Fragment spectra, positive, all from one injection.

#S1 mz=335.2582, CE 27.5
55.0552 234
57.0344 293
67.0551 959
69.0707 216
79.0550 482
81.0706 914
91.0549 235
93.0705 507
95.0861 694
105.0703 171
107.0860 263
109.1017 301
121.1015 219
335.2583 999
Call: Tentatively the lipid MG 18:3 (C21H36O4, [M+H-H2O]+). (p = 0.60).
Annotated peaks: m/z 55.0552 C4H7+; m/z 57.0344 C3H5O+; m/z 67.0551 C5H7+; m/z 69.0707 C5H9+; m/z 79.0550 C6H7+; m/z 81.0706 C6H9+; m/z 91.0549 C7H7+; m/z 93.0705 C7H9+; m/z 95.0861 C7H11+; m/z 105.0703 C8H9+; m/z 107.0860 C8H11+; m/z 109.1017 C8H13+; m/z 121.1015 C9H13+; m/z 335.2583 C21H35O3+ (precursor)

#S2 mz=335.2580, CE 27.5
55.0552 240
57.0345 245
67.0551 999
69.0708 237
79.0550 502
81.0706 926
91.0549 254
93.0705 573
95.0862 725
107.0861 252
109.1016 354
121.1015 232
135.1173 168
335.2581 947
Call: Tentatively the lipid MG 18:3 (C21H36O4, [M+H-H2O]+). (p = 0.60).
Annotated peaks: m/z 55.0552 C4H7+; m/z 57.0345 C3H5O+; m/z 67.0551 C5H7+; m/z 69.0708 C5H9+; m/z 79.0550 C6H7+; m/z 81.0706 C6H9+; m/z 91.0549 C7H7+; m/z 93.0705 C7H9+; m/z 95.0862 C7H11+; m/z 107.0861 C8H11+; m/z 109.1016 C8H13+; m/z 121.1015 C9H13+; m/z 135.1173 C10H15+; m/z 335.2581 C21H35O3+ (precursor)

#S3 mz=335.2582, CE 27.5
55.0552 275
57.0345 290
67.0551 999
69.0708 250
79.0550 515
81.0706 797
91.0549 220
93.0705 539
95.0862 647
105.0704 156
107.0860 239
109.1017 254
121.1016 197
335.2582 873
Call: Tentatively the lipid MG 18:3 (C21H36O4, [M+H-H2O]+). (p = 0.60).
Annotated peaks: m/z 55.0552 C4H7+; m/z 57.0345 C3H5O+; m/z 67.0551 C5H7+; m/z 69.0708 C5H9+; m/z 79.0550 C6H7+; m/z 81.0706 C6H9+; m/z 91.0549 C7H7+; m/z 93.0705 C7H9+; m/z 95.0862 C7H11+; m/z 105.0704 C8H9+; m/z 107.0860 C8H11+; m/z 109.1017 C8H13+; m/z 121.1016 C9H13+; m/z 335.2582 C21H35O3+ (precursor)

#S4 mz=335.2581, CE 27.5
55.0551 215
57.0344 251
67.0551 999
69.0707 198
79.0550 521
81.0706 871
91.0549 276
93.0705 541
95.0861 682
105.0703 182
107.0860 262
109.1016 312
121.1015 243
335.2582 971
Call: Tentatively the lipid MG 18:3 (C21H36O4, [M+H-H2O]+). (p = 0.60).
Annotated peaks: m/z 55.0551 C4H7+; m/z 57.0344 C3H5O+; m/z 67.0551 C5H7+; m/z 69.0707 C5H9+; m/z 79.0550 C6H7+; m/z 81.0706 C6H9+; m/z 91.0549 C7H7+; m/z 93.0705 C7H9+; m/z 95.0861 C7H11+; m/z 105.0703 C8H9+; m/z 107.0860 C8H11+; m/z 109.1016 C8H13+; m/z 121.1015 C9H13+; m/z 335.2582 C21H35O3+ (precursor)

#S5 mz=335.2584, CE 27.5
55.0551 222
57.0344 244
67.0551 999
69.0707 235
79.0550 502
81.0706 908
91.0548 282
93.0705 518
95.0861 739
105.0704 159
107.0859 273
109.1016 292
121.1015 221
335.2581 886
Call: Tentatively the lipid MG 18:3 (C21H36O4, [M+H-H2O]+). (p = 0.60).
Annotated peaks: m/z 55.0551 C4H7+; m/z 57.0344 C3H5O+; m/z 67.0551 C5H7+; m/z 69.0707 C5H9+; m/z 79.0550 C6H7+; m/z 81.0706 C6H9+; m/z 91.0548 C7H7+; m/z 93.0705 C7H9+; m/z 95.0861 C7H11+; m/z 105.0704 C8H9+; m/z 107.0859 C8H11+; m/z 109.1016 C8H13+; m/z 121.1015 C9H13+; m/z 335.2581 C21H35O3+ (precursor)

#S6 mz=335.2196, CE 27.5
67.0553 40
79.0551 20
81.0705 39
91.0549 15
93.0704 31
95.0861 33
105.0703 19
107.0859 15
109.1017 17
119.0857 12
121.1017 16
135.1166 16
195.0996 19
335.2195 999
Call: Likely formula C18H32O4 ([M+Na]+, ion C18H32NaO4+). (p = 0.73).
Annotated peaks: m/z 67.0553 C5H7+; m/z 79.0551 C6H7+; m/z 81.0705 C6H9+; m/z 91.0549 C7H7+; m/z 93.0704 C7H9+; m/z 95.0861 C7H11+; m/z 105.0703 C8H9+; m/z 107.0859 C8H11+; m/z 109.1017 C8H13+; m/z 119.0857 C9H11+; m/z 121.1017 C9H13+; m/z 135.1166 C10H15+; m/z 195.0996 C9H16NaO3+ (C9H16O lost); m/z 335.2195 C18H32NaO4+ (precursor)

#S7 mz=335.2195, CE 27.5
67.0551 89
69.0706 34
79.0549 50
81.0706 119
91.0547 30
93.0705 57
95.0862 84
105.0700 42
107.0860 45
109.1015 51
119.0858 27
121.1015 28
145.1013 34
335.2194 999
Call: Likely formula C18H32O4 ([M+Na]+, ion C18H32NaO4+). (p = 0.75).
Annotated peaks: m/z 67.0551 C5H7+; m/z 69.0706 C5H9+; m/z 79.0549 C6H7+; m/z 81.0706 C6H9+; m/z 91.0547 C7H7+; m/z 93.0705 C7H9+; m/z 95.0862 C7H11+; m/z 105.0700 C8H9+; m/z 107.0860 C8H11+; m/z 109.1015 C8H13+; m/z 119.0858 C9H11+; m/z 121.1015 C9H13+; m/z 145.1013 C11H13+ (C7H19NaO4 lost); m/z 335.2194 C18H32NaO4+ (precursor)

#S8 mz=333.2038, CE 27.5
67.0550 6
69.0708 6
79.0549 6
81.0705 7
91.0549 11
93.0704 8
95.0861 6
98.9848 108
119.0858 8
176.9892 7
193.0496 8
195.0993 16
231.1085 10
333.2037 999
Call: Tentative composition C18H30NaO4+. (p = 0.51).
Annotated peaks: m/z 67.0550 C5H7+; m/z 69.0708 C5H9+; m/z 79.0549 C6H7+; m/z 81.0705 C6H9+; m/z 91.0549 C7H7+; m/z 93.0704 C7H9+; m/z 95.0861 C7H11+; m/z 119.0858 C9H11+; m/z 195.0993 C9H16NaO3+ (C9H14O lost); m/z 333.2037 C18H30NaO4+ (precursor)

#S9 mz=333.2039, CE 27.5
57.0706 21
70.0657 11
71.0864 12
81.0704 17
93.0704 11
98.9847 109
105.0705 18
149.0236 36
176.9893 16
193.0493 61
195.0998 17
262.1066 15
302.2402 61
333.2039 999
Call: Small ions: 105.0705 C8H9+, 93.0704 C7H9+, 81.0704 C6H9+, 70.0657 C4H8N+, 57.0706 C4H9+. Formula: undetermined. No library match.

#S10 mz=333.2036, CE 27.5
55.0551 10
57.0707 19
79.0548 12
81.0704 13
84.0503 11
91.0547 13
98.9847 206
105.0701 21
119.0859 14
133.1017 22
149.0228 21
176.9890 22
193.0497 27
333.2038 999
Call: Tentative composition C18H30NaO4+. (p = 0.51).
Annotated peaks: m/z 55.0551 C4H7+; m/z 57.0707 C4H9+; m/z 79.0548 C6H7+; m/z 81.0704 C6H9+; m/z 91.0547 C7H7+; m/z 105.0701 C8H9+; m/z 119.0859 C9H11+; m/z 133.1017 C10H13+; m/z 333.2038 C18H30NaO4+ (precursor)

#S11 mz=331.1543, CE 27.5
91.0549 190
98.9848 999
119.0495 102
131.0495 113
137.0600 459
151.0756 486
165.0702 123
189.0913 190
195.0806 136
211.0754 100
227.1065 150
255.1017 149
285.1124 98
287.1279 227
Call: Likely formula C19H22O5 ([M+H]+, ion C19H23O5+). (p = 0.84).
Annotated peaks: m/z 91.0549 C7H7+; m/z 119.0495 C8H7O+; m/z 131.0495 C9H7O+; m/z 137.0600 C8H9O2+ (C11H14O3 lost); m/z 151.0756 C9H11O2+ (C10H12O3 lost); m/z 165.0702 C13H9+ (C6H14O5 lost); m/z 189.0913 C12H13O2+ (C7H10O3 lost); m/z 195.0806 C14H11O+ (C5H12O4 lost); m/z 211.0754 C14H11O2+ (C5H12O3 lost); m/z 227.1065 C15H15O2+ (C4H8O3 lost); m/z 255.1017 C16H15O3+ (C3H8O2 lost); m/z 285.1124 C17H17O4+ (C2H6O lost); m/z 287.1279 C17H19O4+ (C2H4O lost)

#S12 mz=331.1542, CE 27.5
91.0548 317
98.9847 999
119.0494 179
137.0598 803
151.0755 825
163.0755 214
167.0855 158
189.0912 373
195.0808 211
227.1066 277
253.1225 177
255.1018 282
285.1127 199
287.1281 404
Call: Likely formula C19H22O5 ([M+H]+, ion C19H23O5+). (p = 0.86).
Annotated peaks: m/z 91.0548 C7H7+; m/z 119.0494 C8H7O+; m/z 137.0598 C8H9O2+ (C11H14O3 lost); m/z 151.0755 C9H11O2+ (C10H12O3 lost); m/z 163.0755 C10H11O2+ (C9H12O3 lost); m/z 167.0855 C13H11+ (C6H12O5 lost); m/z 189.0912 C12H13O2+ (C7H10O3 lost); m/z 195.0808 C14H11O+ (C5H12O4 lost); m/z 227.1066 C15H15O2+ (C4H8O3 lost); m/z 253.1225 C17H17O2+ (C2H6O3 lost); m/z 255.1018 C16H15O3+ (C3H8O2 lost); m/z 285.1127 C17H17O4+ (C2H6O lost); m/z 287.1281 C17H19O4+ (C2H4O lost)

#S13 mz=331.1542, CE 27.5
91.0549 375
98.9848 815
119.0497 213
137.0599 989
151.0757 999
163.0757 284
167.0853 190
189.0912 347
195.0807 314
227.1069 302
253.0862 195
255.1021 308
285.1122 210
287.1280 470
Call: Likely formula C19H22O5 ([M+H]+, ion C19H23O5+). (p = 0.86).
Annotated peaks: m/z 91.0549 C7H7+; m/z 119.0497 C8H7O+; m/z 137.0599 C8H9O2+ (C11H14O3 lost); m/z 151.0757 C9H11O2+ (C10H12O3 lost); m/z 163.0757 C10H11O2+ (C9H12O3 lost); m/z 167.0853 C13H11+ (C6H12O5 lost); m/z 189.0912 C12H13O2+ (C7H10O3 lost); m/z 195.0807 C14H11O+ (C5H12O4 lost); m/z 227.1069 C15H15O2+ (C4H8O3 lost); m/z 253.0862 C16H13O3+ (C3H10O2 lost); m/z 255.1021 C16H15O3+ (C3H8O2 lost); m/z 285.1122 C17H17O4+ (C2H6O lost); m/z 287.1280 C17H19O4+ (C2H4O lost)

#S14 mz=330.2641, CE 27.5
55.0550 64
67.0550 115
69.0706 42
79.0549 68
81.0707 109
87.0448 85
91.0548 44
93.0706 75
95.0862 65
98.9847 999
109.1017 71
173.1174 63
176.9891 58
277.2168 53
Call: Likely formula C18H32O4 ([M+NH4]+, ion C18H36NO4+). Some main peaks are unassigned, so the spectrum may be mixed.

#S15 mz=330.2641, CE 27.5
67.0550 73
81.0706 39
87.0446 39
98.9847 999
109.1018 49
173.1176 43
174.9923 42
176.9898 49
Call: Likely formula C18H32O4 ([M+NH4]+, ion C18H36NO4+). Some main peaks are unassigned, so the spectrum may be mixed.

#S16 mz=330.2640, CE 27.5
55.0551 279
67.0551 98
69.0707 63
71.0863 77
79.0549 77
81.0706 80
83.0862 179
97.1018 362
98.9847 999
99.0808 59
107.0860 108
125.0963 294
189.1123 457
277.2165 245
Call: Likely formula C18H32O4 ([M+NH4]+, ion C18H36NO4+). (p = 0.94).
Annotated peaks: m/z 55.0551 C4H7+; m/z 67.0551 C5H7+; m/z 69.0707 C5H9+; m/z 71.0863 C5H11+; m/z 79.0549 C6H7+; m/z 81.0706 C6H9+; m/z 83.0862 C6H11+; m/z 97.1018 C7H13+; m/z 99.0808 C6H11O+; m/z 107.0860 C8H11+; m/z 125.0963 C8H13O+; m/z 189.1123 C9H17O4+ (C9H19N lost); m/z 277.2165 C18H29O2+ (2 H2O + NH3 lost)

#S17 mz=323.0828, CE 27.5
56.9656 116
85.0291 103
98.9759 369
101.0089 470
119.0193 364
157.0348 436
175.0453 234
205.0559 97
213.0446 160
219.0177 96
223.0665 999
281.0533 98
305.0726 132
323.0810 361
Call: Mass differences fit H2O to 305.0726. Small ions: 85.0291 C4H5O2+. Formula: undetermined. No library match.

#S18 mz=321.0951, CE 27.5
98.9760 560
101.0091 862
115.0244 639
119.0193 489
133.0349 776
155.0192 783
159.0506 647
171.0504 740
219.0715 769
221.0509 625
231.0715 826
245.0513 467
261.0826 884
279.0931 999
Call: Formula: undetermined. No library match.

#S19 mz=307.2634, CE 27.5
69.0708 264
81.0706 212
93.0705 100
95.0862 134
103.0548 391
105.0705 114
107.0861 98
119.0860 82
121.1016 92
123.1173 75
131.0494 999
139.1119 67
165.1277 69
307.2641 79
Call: Ion formula C20H35O2+; adduct and structure open. (p = 1.00).
Annotated peaks: m/z 69.0708 C5H9+; m/z 81.0706 C6H9+; m/z 93.0705 C7H9+; m/z 95.0862 C7H11+; m/z 103.0548 C8H7+; m/z 105.0705 C8H9+; m/z 107.0861 C8H11+; m/z 119.0860 C9H11+ (C11H24O2 lost); m/z 121.1016 C9H13+ (C11H22O2 lost); m/z 123.1173 C9H15+ (C11H20O2 lost); m/z 139.1119 C9H15O+ (C11H20O lost); m/z 165.1277 C11H17O+ (C9H18O lost); m/z 307.2641 C20H35O2+ (precursor)

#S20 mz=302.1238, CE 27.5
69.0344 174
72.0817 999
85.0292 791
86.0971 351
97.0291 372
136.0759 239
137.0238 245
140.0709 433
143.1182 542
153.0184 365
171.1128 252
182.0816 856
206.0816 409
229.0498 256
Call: Likely formula C13H19NO7 ([M+H]+, ion C13H20NO7+). (p = 0.89).
Ranked candidates for C13H19NO7 [M+H]+: 0.26 CCC1=C(C)C(=O)N(C2OC(CO)C(O)C(O)C2O)C1=O; 0.74 something else
Annotated peaks: m/z 69.0344 C4H5O+; m/z 72.0817 C4H10N+; m/z 85.0292 C4H5O2+; m/z 86.0971 C5H12N+; m/z 97.0291 C5H5O2+; m/z 136.0759 C8H10NO+ (C5H10O6 lost); m/z 137.0238 C7H5O3+ (C6H15NO4 lost); m/z 140.0709 C7H10NO2+ (C6H10O5 lost); m/z 153.0184 C7H5O4+ (C6H15NO3 lost); m/z 182.0816 C9H12NO3+ (C4H8O4 lost); m/z 206.0816 C11H12NO3+ (C2H8O4 lost)

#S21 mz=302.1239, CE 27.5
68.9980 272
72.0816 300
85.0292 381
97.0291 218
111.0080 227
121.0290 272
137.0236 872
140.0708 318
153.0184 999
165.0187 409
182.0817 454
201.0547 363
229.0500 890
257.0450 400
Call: Likely formula C13H19NO7 ([M+H]+, ion C13H20NO7+). (p = 0.84).
Ranked candidates for C13H19NO7 [M+H]+: 0.16 CCC1=C(C)C(=O)N(C2OC(CO)C(O)C(O)C2O)C1=O; 0.84 something else
Annotated peaks: m/z 68.9980 C3HO2+; m/z 72.0816 C4H10N+; m/z 85.0292 C4H5O2+; m/z 97.0291 C5H5O2+; m/z 111.0080 C5H3O3+ (C8H17NO4 lost); m/z 121.0290 C7H5O2+ (C6H15NO5 lost); m/z 137.0236 C7H5O3+ (C6H15NO4 lost); m/z 140.0708 C7H10NO2+ (C6H10O5 lost); m/z 153.0184 C7H5O4+ (C6H15NO3 lost); m/z 165.0187 C8H5O4+ (C5H15NO3 lost); m/z 182.0817 C9H12NO3+ (C4H8O4 lost); m/z 201.0547 C12H9O3+ (CH11NO4 lost)

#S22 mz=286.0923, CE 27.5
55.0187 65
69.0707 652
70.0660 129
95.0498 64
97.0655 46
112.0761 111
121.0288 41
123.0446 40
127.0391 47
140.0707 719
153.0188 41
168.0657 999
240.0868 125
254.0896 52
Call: Likely formula C12H15NO7 ([M+H]+, ion C12H16NO7+). (p = 0.84).
Annotated peaks: m/z 55.0187 C3H3O+; m/z 69.0707 C5H9+; m/z 70.0660 C4H8N+; m/z 95.0498 C6H7O+ (C6H9NO6 lost); m/z 97.0655 C6H9O+ (C6H7NO6 lost); m/z 112.0761 C6H10NO+ (C6H6O6 lost); m/z 121.0288 C7H5O2+ (C5H11NO5 lost); m/z 123.0446 C7H7O2+ (C5H9NO5 lost); m/z 127.0391 C6H7O3+ (C6H9NO4 lost); m/z 140.0707 C7H10NO2+ (C5H6O5 lost); m/z 153.0188 C7H5O4+ (C5H11NO3 lost); m/z 168.0657 C8H10NO3+ (C4H6O4 lost); m/z 240.0868 C11H14NO5+ (CH2O2 lost)

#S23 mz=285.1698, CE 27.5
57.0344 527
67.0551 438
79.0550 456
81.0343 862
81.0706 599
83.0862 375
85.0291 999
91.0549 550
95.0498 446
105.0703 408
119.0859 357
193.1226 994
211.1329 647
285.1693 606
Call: Likely formula C15H24O5 ([M+H]+, ion C15H25O5+). Class: Fatty Acyls. (p = 0.73).
Ranked candidates for C15H24O5 [M+H]+: 0.11 O=C(CCCCCCCc1ccco1)OCC(O)CO (in silico); 0.10 CCC=CCC1C(=O)CCC1CC(=O)OCC(O)CO; 0.79 something else
Annotated peaks: m/z 57.0344 C3H5O+; m/z 67.0551 C5H7+; m/z 79.0550 C6H7+; m/z 81.0343 C5H5O+; m/z 81.0706 C6H9+; m/z 83.0862 C6H11+; m/z 85.0291 C4H5O2+; m/z 91.0549 C7H7+ (C8H18O5 lost); m/z 95.0498 C6H7O+ (C9H18O4 lost); m/z 105.0703 C8H9+ (C7H16O5 lost); m/z 119.0859 C9H11+ (C6H14O5 lost); m/z 193.1226 C12H17O2+ (C3H8O3 lost); m/z 211.1329 C12H19O3+ (C3H6O2 lost); m/z 285.1693 C15H25O5+ (precursor)

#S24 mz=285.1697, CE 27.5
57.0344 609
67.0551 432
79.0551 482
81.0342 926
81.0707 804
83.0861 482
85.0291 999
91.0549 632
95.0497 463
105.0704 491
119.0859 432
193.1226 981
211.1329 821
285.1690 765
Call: Likely formula C15H24O5 ([M+H]+, ion C15H25O5+). (p = 0.73).
Ranked candidates for C15H24O5 [M+H]+: 0.11 O=C(CCCCCCCc1ccco1)OCC(O)CO (in silico); 0.10 CCC=CCC1C(=O)CCC1CC(=O)OCC(O)CO; 0.79 something else
Annotated peaks: m/z 57.0344 C3H5O+; m/z 67.0551 C5H7+; m/z 79.0551 C6H7+; m/z 81.0342 C5H5O+; m/z 81.0707 C6H9+; m/z 83.0861 C6H11+; m/z 85.0291 C4H5O2+; m/z 91.0549 C7H7+ (C8H18O5 lost); m/z 95.0497 C6H7O+ (C9H18O4 lost); m/z 105.0704 C8H9+ (C7H16O5 lost); m/z 119.0859 C9H11+ (C6H14O5 lost); m/z 193.1226 C12H17O2+ (C3H8O3 lost); m/z 211.1329 C12H19O3+ (C3H6O2 lost); m/z 285.1690 C15H25O5+ (precursor)

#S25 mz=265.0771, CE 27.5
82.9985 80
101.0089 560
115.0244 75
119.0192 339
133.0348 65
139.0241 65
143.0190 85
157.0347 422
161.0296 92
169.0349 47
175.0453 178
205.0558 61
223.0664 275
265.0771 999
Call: Mass differences fit C2H2O to 223.0664, C2H4O2 to 205.0558, C5H8O4 to 133.0348, C6H10O4 to 119.0192. Formula: undetermined. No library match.

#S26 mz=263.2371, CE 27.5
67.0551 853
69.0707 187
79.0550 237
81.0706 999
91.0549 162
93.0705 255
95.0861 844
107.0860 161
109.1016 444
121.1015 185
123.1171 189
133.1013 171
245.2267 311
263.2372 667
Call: Ion formula C18H31O+; adduct and structure open. Class: Fatty Acyls. (p = 1.00).
Annotated peaks: m/z 67.0551 C5H7+ (C13H24O lost); m/z 69.0707 C5H9+ (C13H22O lost); m/z 79.0550 C6H7+ (C12H24O lost); m/z 81.0706 C6H9+ (C12H22O lost); m/z 91.0549 C7H7+ (C11H24O lost); m/z 93.0705 C7H9+ (C11H22O lost); m/z 95.0861 C7H11+ (C11H20O lost); m/z 107.0860 C8H11+ (C10H20O lost); m/z 109.1016 C8H13+ (C10H18O lost); m/z 121.1015 C9H13+ (C9H18O lost); m/z 123.1171 C9H15+ (C9H16O lost); m/z 133.1013 C10H13+ (C8H18O lost); m/z 245.2267 C18H29+ (H2O lost); m/z 263.2372 C18H31O+ (precursor)

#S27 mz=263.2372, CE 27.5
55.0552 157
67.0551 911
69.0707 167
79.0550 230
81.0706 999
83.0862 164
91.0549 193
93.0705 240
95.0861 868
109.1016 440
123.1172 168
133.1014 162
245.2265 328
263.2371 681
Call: Ion formula C18H31O+; adduct and structure open. (p = 1.00).
Annotated peaks: m/z 55.0552 C4H7+; m/z 67.0551 C5H7+ (C13H24O lost); m/z 69.0707 C5H9+ (C13H22O lost); m/z 79.0550 C6H7+ (C12H24O lost); m/z 81.0706 C6H9+ (C12H22O lost); m/z 83.0862 C6H11+ (C12H20O lost); m/z 91.0549 C7H7+ (C11H24O lost); m/z 93.0705 C7H9+ (C11H22O lost); m/z 95.0861 C7H11+ (C11H20O lost); m/z 109.1016 C8H13+ (C10H18O lost); m/z 123.1172 C9H15+ (C9H16O lost); m/z 133.1014 C10H13+ (C8H18O lost); m/z 245.2265 C18H29+ (H2O lost); m/z 263.2371 C18H31O+ (precursor)

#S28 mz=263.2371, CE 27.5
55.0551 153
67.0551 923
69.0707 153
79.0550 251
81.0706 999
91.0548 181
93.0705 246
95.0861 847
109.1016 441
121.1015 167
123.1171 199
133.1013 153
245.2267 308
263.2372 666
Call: Ion formula C18H31O+; adduct and structure open. (p = 1.00).
Annotated peaks: m/z 55.0551 C4H7+; m/z 67.0551 C5H7+ (C13H24O lost); m/z 69.0707 C5H9+ (C13H22O lost); m/z 79.0550 C6H7+ (C12H24O lost); m/z 81.0706 C6H9+ (C12H22O lost); m/z 91.0548 C7H7+ (C11H24O lost); m/z 93.0705 C7H9+ (C11H22O lost); m/z 95.0861 C7H11+ (C11H20O lost); m/z 109.1016 C8H13+ (C10H18O lost); m/z 121.1015 C9H13+ (C9H18O lost); m/z 123.1171 C9H15+ (C9H16O lost); m/z 133.1013 C10H13+ (C8H18O lost); m/z 245.2267 C18H29+ (H2O lost); m/z 263.2372 C18H31O+ (precursor)

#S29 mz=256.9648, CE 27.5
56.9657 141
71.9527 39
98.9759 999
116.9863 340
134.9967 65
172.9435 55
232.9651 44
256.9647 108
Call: Likely inorganic or metal-containing ion. (p = 0.80).

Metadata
Study organism: Euonymus alatus
MS platform: Q Exactive
Study: Reference metabolome of Euonymus alatus, several tissues, redundant spectra removed
